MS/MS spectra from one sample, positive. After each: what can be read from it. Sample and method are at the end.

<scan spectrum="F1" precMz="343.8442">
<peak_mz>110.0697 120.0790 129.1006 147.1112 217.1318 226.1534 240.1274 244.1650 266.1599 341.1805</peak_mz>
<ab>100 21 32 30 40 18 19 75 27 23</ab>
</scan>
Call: Low-mass fragments fit 110.0697 C5H8N3+. Commonly read as 110.0697 (histidine immonium), though other structures fit. Formula: undetermined. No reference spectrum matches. Elutes at 2.4 min.

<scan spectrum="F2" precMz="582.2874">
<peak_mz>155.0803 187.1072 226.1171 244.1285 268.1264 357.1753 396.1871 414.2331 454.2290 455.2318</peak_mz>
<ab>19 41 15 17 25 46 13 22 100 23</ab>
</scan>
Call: Fragments: 396.1871 C22H26N3O4+, 226.1171 C10H16N3O3+, 187.1072 C8H15N2O3+, 155.0803 C7H11N2O2+. Likely formula C25H39N7O9 ([M+H]+, ion C25H40N7O9+). (p = 0.76). Elutes at 2.4 min.
Possible structures for C25H39N7O9 [M+H]+ (probability): CC(N)C(=O)NCC(=O)N1CCCC1C(=O)N1CC(O)CC1C(=O)NCC(=O)N1CCCC1C(=O)NC(C)C(=O)O (in silico) (0.16) | other (0.84)

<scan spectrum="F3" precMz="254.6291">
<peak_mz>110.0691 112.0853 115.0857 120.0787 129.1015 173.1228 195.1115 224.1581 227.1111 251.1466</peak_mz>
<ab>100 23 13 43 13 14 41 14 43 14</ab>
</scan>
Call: Formula: undetermined. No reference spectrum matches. Elutes at 2.5 min.

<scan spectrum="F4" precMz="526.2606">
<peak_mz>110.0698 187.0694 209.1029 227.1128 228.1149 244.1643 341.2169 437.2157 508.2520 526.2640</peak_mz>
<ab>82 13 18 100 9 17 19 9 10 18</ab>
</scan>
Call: Peaks explained: 244.1643 C11H22N3O3+, 227.1128 C9H15N4O3+, 110.0698 C5H8N3+. [M+H]+ of C22H35N7O8; a weak lead is CC(C)CC(NC(=O)CNC(=O)C(N)CCC(=O)O)C(=O)NC(Cc1cnc[nH]1)C(=O)NC(C)C(=O)O or something close to it. Likely class: Polypeptides. (p = 0.52). Elutes at 2.6 min.
Possible structures for C22H35N7O8 [M+H]+ (probability): CC(C)CC(NC(=O)CNC(=O)C(N)CCC(=O)O)C(=O)NC(Cc1cnc[nH]1)C(=O)NC(C)C(=O)O (0.24) | CCC(C)C(NC(=O)CNC(=O)C(N)CCC(=O)O)C(=O)NC(Cc1cnc[nH]1)C(=O)NC(C)C(=O)O (in silico) (0.03) | other (0.73)

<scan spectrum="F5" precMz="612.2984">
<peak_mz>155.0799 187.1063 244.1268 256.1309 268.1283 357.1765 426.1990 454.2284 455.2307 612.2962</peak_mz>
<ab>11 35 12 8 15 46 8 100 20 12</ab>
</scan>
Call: Peaks explained: 357.1765 C20H25N2O4+, 187.1063 C8H15N2O3+. Tentative composition C26H42N7O10+. (p = 0.68). Elutes at 2.6 min.

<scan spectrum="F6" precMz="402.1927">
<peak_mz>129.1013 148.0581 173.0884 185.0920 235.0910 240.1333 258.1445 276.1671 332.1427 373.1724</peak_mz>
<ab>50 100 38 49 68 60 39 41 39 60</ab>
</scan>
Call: Formula: undetermined. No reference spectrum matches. Elutes at 2.7 min.

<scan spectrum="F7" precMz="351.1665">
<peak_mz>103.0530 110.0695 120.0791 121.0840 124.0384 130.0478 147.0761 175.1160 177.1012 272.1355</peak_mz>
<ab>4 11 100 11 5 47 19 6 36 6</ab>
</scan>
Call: Fragments: 177.1012 C10H13N2O+, 147.0761 C5H11N2O3+, 130.0478 C5H8NO3+, 120.0791 C8H10N+. [M+H]+ of C16H22N4O5; a weak lead is Gly-Phe-Gln, NCC(=O)NC(Cc1ccccc1)C(=O)NC(CCC(N)=O)C(=O)O or something close to it. (p = 0.69). Elutes at 2.7 min.
Possible structures for C16H22N4O5 [M+H]+ (probability): Gly-Phe-Gln, NCC(=O)NC(Cc1ccccc1)C(=O)NC(CCC(N)=O)C(=O)O (0.69) | other (0.31)

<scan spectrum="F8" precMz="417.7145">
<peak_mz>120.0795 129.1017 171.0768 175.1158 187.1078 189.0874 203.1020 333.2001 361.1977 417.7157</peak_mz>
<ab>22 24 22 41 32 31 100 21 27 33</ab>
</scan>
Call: Low-mass fragments fit 129.1017 C6H13N2O+, 120.0795 C8H10N+. Commonly read as 120.0795 (phenylalanine immonium), though other structures fit. Formula: undetermined. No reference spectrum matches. Elutes at 2.7 min.

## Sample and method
Organism or sample type: Staphylococcus aureus
MS platform: maXis
Preparation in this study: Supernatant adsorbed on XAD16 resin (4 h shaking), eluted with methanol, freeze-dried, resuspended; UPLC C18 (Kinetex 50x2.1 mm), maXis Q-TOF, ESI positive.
Run details: treatment: monoculture; strain: JE2; medium: BHI liquid medium; method: C18 reversed phase, ESI positive, maXis Q-TOF; material: culture supernatant XAD16 extract; setting: anaerobic culture
Title: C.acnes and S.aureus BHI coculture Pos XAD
